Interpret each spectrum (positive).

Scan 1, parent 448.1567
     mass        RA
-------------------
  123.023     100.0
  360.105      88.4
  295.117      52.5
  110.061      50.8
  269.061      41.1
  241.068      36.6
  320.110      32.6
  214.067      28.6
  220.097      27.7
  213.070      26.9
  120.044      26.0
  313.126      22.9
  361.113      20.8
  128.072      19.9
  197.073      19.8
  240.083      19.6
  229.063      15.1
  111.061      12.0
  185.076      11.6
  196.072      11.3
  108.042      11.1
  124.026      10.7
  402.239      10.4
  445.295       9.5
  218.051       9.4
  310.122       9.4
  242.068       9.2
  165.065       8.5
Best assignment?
Best ion formula, uncertain: C26H23FNO5+. This scan alone may not settle the call. It comes off at 257 s.

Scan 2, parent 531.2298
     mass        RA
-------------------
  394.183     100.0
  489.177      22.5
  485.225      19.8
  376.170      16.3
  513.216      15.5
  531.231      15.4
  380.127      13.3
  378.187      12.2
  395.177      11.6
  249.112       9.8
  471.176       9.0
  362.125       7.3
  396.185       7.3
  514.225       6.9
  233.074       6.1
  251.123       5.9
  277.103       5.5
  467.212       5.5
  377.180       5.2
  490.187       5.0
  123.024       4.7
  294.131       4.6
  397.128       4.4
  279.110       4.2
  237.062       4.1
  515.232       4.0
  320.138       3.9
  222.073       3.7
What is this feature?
Precursor loses H2O to 513.216, CH2O2 to 485.225. It comes off at 266 s.

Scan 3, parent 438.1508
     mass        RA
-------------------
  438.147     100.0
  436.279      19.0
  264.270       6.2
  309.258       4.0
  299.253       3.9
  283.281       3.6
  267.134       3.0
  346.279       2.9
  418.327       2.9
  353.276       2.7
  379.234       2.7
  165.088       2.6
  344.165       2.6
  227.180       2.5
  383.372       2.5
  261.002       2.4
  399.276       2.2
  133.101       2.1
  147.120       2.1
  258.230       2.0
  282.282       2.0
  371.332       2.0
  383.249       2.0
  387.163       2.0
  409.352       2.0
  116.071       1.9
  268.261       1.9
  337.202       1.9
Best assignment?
Fragments with one fitting formula: 133.101 C10H13+, 116.071 C5H10NO2+. It comes off at 270 s.

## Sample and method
Species: Homo sapiens
Acquired on: maXis
Study design: Fecal samples from a twin cohort were analysed by untargeted LC-MS to find non-invasive biomarkers of disease severity in non-alcoholic fatty liver disease. Healthy participants are compared with people with liver cirrhosis.
Run details: method: reverse phase C18, ESI positive, maXis II; extract: methanol-water (1:1); clinical group: healthy; material: feces
Study: twin study
